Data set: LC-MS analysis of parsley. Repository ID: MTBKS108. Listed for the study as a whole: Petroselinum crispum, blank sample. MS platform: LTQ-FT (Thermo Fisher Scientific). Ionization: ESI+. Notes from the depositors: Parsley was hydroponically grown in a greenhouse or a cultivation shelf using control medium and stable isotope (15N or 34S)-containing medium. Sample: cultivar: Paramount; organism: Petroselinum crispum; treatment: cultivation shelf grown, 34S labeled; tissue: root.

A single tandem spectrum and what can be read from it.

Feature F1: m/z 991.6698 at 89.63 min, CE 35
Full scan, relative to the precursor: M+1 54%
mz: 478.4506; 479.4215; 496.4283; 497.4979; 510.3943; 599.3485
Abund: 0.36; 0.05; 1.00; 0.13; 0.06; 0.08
label: -; -; -; -; C33H52NO3+; C28H57O9P2+
Annotation: A weak lead: LPC 16:0, C24H50NO7P, [2M+H]+. Another ion of the same compound would help confirm this. Estimated probability 0.60.
